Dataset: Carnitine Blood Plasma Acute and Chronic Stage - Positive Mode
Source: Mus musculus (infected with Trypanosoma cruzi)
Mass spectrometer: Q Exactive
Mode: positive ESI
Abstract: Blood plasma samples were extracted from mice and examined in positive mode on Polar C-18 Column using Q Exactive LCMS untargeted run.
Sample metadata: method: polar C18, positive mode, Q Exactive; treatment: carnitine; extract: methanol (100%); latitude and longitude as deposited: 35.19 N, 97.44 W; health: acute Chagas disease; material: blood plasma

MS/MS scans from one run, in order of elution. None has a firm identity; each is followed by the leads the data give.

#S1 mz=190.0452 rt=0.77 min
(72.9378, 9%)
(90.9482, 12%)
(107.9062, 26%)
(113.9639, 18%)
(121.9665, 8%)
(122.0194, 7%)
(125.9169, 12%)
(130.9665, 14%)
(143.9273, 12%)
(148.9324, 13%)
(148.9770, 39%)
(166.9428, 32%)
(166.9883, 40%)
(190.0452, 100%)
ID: Not annotated.

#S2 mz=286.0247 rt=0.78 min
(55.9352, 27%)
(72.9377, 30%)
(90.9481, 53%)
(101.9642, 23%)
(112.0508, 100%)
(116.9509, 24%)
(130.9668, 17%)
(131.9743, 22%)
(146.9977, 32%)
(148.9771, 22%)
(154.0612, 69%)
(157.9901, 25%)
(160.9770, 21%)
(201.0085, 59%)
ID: Likely inorganic or metal-containing ion.

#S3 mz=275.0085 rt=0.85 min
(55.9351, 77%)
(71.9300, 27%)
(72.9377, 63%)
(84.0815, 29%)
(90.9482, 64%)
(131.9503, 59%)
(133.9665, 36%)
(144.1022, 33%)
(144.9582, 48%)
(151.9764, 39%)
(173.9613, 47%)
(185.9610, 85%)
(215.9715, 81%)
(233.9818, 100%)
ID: Likely inorganic or metal-containing ion.

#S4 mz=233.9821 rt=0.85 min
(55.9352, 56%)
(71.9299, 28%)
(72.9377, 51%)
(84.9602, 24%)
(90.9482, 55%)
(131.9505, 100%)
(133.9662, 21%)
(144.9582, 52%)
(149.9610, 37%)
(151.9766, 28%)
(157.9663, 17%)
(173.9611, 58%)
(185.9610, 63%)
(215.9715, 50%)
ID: Likely inorganic or metal-containing ion.

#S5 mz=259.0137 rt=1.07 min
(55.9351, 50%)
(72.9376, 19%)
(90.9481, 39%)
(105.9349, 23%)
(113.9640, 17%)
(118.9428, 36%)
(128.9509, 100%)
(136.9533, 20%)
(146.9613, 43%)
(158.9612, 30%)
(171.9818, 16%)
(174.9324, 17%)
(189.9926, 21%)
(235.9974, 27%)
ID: Likely inorganic or metal-containing ion.

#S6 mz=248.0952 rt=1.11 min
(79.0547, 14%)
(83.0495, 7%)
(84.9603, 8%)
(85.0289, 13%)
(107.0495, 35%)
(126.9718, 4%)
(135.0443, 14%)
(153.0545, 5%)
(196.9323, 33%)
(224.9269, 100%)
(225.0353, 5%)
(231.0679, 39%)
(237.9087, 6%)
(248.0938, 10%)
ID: Ion formula C10H18NO4S+; adduct and structure open. A better scan would help confirm this.

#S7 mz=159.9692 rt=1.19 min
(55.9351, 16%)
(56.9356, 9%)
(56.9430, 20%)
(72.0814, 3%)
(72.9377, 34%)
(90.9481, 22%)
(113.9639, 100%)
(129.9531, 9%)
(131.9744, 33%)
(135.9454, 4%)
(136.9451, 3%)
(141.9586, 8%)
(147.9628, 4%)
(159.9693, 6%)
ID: Likely inorganic or metal-containing ion.

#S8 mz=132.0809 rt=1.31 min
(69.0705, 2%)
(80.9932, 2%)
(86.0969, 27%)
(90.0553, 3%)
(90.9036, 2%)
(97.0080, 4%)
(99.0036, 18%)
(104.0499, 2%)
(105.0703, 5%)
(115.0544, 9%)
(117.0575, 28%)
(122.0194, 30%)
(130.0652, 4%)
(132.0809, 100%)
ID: Ion formula C9H10N+; adduct and structure open.

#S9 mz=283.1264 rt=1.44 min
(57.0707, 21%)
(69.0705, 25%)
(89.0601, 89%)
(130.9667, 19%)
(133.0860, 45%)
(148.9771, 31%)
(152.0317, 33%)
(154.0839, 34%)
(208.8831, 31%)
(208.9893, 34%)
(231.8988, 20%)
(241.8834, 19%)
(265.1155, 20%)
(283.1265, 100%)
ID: Tentatively gamma-Glutamylleucine, CC(C)CC(NC(=O)CCC(N)C(=O)O)C(=O)O or a related isomer (C11H20N2O5, [M+Na]+). Likely class: Carboxylic acids and derivatives. Another ion of the same compound would help confirm this.
Peaks:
57.0707: C4H9+
69.0705: C5H9+
89.0601: C4H9O2+
133.0860: C6H13O3+
152.0317: C5H7NNaO3+
154.0839: C6H13NNaO2+
265.1155: C11H18N2NaO4+ loss of H2O
283.1265: precursor

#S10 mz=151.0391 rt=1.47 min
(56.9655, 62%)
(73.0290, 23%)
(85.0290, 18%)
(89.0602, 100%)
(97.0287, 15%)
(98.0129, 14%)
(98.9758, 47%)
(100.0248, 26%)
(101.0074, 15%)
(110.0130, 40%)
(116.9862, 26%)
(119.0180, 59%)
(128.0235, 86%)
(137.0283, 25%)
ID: Small ions: 97.0287 C5H5O2+, 89.0602 C4H9O2+, 85.0290 C4H5O2+, 73.0290 C3H5O2+. Commonly read as 89.0602 (polyethylene glycol unit), though other structures fit.

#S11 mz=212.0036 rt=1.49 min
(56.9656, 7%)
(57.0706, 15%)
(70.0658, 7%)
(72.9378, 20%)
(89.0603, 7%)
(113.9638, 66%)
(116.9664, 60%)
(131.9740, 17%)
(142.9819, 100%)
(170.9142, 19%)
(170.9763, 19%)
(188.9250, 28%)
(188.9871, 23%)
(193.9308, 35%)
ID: Likely inorganic or metal-containing ion.

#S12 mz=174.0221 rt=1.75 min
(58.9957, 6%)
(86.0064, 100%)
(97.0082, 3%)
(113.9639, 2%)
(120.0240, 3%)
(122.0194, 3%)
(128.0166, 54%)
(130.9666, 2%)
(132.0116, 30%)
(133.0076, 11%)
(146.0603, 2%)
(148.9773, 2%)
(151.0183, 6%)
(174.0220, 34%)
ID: C6H8NO3S+; most likely C6H7NO3S as [M+H]+. No structure assigned.
Peaks:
58.9957: C2H3S+
86.0064: C3H4NS+ loss of C3H4O3
128.0166: C5H6NOS+ loss of CH2O2
132.0116: C4H6NO2S+ loss of C2H2O
174.0220: precursor
Possible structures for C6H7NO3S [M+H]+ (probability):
CC(=O)C1=NC(C(=O)O)CS1 (in silico) (0.21)
7-oxo-4-thia-1-azabicyclo[3.2.0]heptane-2-carboxylic acid, O=C(O)C1CSC2CC(=O)N21 (0.07)
other (0.72)

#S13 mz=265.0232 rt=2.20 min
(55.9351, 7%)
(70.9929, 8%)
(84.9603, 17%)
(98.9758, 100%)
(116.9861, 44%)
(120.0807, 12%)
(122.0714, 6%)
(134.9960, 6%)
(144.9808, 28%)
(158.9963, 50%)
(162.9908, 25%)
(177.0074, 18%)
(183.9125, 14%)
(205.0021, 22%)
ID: Reads as calcium adduct ion (CaC7H13O8+).

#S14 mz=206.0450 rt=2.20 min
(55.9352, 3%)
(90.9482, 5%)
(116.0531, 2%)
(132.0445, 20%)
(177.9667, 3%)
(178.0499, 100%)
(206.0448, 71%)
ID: [M+H]+ of C10H7NO4, probably xanthurenic acid, O=C(O)c1cc(O)c2cccc(O)c2n1. Likely class: Quinolines and derivatives.
Peaks:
132.0445: C8H6NO+ loss of C2H2O3
178.0499: C9H8NO3+ loss of CO
206.0448: precursor
Possible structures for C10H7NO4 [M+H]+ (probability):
xanthurenic acid, O=C(O)c1cc(O)c2cccc(O)c2n1 (0.71)
6-hydroxykynurenic acid, O=C(O)c1cc(=O)c2cc(O)ccc2[nH]1 (0.04)
other (0.25)

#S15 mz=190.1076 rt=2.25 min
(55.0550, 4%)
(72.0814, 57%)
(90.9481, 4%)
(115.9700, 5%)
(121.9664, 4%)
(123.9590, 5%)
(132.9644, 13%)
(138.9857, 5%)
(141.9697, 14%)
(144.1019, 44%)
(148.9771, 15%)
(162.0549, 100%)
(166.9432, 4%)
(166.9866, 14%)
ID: Ion formula C8H16NO4+; adduct and structure open. Some main peaks are unassigned, so the spectrum may be mixed.

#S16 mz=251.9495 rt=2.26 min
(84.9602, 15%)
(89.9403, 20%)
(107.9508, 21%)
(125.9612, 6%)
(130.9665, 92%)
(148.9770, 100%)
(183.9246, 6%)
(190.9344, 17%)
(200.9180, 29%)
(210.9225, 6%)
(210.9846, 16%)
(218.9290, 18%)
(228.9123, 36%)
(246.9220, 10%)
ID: Likely inorganic or metal-containing ion.

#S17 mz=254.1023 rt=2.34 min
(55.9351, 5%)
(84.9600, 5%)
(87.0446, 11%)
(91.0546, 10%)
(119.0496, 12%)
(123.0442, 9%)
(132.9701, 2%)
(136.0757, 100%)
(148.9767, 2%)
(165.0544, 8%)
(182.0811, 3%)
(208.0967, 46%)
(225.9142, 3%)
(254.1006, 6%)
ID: Tentatively N-Lactoyl-tyrosine (N-Lac-Tyr), CC(O)C(=O)NC(Cc1ccc(O)cc1)C(=O)O (C12H15NO5, [M+H]+). Likely class: Carboxylic acids and derivatives.
Peaks:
87.0446: C4H7O2+
91.0546: C7H7+
119.0496: C8H7O+
123.0442: C7H7O2+
136.0757: C8H10NO+
165.0544: C9H9O3+ loss of C3H7NO2
208.0967: C11H14NO3+ loss of CH2O2
254.1006: precursor
Possible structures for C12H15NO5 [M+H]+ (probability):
N-Lactoyl-tyrosine (N-Lac-Tyr), CC(O)C(=O)NC(Cc1ccc(O)cc1)C(=O)O (0.64)
other (0.36)

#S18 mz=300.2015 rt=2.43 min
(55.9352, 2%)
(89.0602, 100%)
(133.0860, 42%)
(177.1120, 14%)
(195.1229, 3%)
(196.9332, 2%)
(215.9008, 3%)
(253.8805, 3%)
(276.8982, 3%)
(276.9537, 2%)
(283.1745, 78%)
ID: [M+NH4]+ of C12H26O7, probably Hexaethylene glycol, OCCOCCOCCOCCOCCOCCO. Likely class: Organooxygen compounds. A better scan would help confirm this.
Peaks:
89.0602: C4H9O2+ from *CCOCCO
133.0860: C6H13O3+ from *CCOCCOCCO
Possible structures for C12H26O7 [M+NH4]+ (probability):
Hexaethylene glycol, OCCOCCOCCOCCOCCOCCO (0.89)
other (0.11)

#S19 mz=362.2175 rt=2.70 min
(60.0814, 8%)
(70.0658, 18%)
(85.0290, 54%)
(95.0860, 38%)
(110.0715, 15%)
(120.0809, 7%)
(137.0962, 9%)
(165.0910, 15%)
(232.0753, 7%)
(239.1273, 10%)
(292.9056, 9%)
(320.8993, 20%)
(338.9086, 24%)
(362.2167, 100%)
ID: Ion formula probably C17H32NO7+. A better scan would help confirm this.
Peaks:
60.0814: C3H10N+
70.0658: C4H8N+
85.0290: C4H5O2+
95.0860: C7H11+
120.0809: C8H10N+
137.0962: C9H13O+
165.0910: C10H13O2+
362.2167: precursor

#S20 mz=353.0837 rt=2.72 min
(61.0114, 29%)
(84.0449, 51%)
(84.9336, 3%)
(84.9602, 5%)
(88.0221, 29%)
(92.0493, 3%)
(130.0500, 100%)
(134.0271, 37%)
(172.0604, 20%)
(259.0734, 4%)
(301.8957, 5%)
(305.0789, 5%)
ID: C12H21N2O6S2+; most likely C12H20N2O6S2 as [M+H]+. No structure assigned. Likely class: Carboxylic acids and derivatives.
Peaks:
61.0114: C2H5S+
84.0449: C4H6NO+
88.0221: C3H6NS+
130.0500: C5H8NO3+
134.0271: C4H8NO2S+
172.0604: C7H10NO4+
Possible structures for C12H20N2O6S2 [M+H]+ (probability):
CSCSCC(NC(=O)CCC(NC(C)=O)C(=O)O)C(=O)O (in silico) (0.17)
other (0.83)

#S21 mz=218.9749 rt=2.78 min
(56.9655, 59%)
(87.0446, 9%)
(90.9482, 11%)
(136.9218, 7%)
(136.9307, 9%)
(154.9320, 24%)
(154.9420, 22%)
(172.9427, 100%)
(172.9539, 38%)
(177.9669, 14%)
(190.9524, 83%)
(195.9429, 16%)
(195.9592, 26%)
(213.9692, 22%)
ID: Likely inorganic or metal-containing ion.

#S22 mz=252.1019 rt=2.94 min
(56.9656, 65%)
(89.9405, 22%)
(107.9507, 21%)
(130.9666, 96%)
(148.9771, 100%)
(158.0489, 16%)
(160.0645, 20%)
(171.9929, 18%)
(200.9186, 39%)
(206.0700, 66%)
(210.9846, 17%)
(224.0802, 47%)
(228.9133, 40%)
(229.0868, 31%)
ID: Ion formula probably C16H14NO2+. The call may need more than this one scan. Some main peaks are unassigned, so the spectrum may be mixed.

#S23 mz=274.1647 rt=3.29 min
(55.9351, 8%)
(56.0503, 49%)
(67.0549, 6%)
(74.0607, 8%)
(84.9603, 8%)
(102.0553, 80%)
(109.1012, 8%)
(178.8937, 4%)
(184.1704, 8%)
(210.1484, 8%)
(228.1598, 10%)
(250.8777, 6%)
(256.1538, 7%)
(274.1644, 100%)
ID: C13H24NO5+; most likely C13H23NO5 as [M+H]+. No structure assigned. Likely class: Carboxylic acids and derivatives.
Peaks:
56.0503: C3H6N+
67.0549: C5H7+
74.0607: C3H8NO+
102.0553: C4H8NO2+
109.1012: C8H13+
184.1704: C11H22NO+ loss of C2H2O4
228.1598: C12H22NO3+ loss of CH2O2
274.1644: precursor

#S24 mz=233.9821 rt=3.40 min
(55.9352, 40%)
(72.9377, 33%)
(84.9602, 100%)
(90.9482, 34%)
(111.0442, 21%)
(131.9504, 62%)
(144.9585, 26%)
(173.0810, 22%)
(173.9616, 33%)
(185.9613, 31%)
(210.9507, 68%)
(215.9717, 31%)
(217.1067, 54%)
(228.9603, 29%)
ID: Likely inorganic or metal-containing ion.

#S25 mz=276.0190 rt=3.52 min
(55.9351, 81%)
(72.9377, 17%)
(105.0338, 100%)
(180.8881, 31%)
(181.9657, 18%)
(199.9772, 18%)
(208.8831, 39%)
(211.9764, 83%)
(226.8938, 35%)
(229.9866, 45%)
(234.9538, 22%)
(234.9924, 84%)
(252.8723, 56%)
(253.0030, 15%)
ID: Likely inorganic or metal-containing ion.

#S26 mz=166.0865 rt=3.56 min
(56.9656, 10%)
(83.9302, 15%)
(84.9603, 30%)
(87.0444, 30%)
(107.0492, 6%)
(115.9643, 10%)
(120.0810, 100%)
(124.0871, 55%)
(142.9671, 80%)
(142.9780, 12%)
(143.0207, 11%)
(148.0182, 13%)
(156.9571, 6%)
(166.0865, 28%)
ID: C9H12NO2+; most likely C9H11NO2 as [M+H]+. No structure assigned.

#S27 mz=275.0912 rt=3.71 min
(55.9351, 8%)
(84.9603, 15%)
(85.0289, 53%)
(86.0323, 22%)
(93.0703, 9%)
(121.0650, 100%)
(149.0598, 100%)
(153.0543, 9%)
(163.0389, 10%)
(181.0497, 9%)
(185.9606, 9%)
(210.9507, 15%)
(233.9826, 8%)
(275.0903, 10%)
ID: Tentatively 6'-Hydroxy-O-desmethylangolensin, CC(C(=O)c1c(O)cc(O)cc1O)c1ccc(O)cc1 (C15H14O5, [M+H]+). Likely class: Stilbenes.
Peaks:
85.0289: C4H5O2+
93.0703: C7H9+
121.0650: C8H9O+
149.0598: C9H9O2+
153.0543: C8H9O3+
163.0389: C9H7O3+
181.0497: C9H9O4+ loss of C6H6O
275.0903: precursor
Possible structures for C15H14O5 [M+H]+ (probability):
6'-Hydroxy-O-desmethylangolensin, CC(C(=O)c1c(O)cc(O)cc1O)c1ccc(O)cc1 (0.59)
5'-Hydroxy-O-desmethylangolensin, CC(C(=O)c1cc(O)c(O)cc1O)c1ccc(O)cc1 (0.06)
3'-Hydroxy-O-desmethylangolensin, CC(C(=O)c1ccc(O)c(O)c1O)c1ccc(O)cc1 (0.04)
other (0.31)

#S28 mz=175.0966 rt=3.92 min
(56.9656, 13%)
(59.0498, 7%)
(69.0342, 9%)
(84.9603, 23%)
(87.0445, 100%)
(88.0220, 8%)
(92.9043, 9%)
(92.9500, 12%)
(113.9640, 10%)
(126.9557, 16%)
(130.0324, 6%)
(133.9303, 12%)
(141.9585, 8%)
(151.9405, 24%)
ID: C8H15O4+; most likely C8H14O4 as [M+H]+. No structure assigned.
Peaks:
59.0498: C3H7O+
69.0342: C4H5O+
87.0445: C4H7O2+ loss of C4H8O2
Possible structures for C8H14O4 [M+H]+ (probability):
Fructone, CCOC(=O)CC1(C)OCCO1 (0.11)
propyl 1,4-dioxane-2-carboxylate, CCCOC(=O)C1COCCO1 (0.04)
other (0.85)

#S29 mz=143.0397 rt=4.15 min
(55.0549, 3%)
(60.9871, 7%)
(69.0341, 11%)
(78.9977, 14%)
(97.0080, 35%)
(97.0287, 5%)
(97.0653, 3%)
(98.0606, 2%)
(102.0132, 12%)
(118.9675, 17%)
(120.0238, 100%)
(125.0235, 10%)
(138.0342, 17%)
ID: Small ions: 69.0341 C4H5O+.
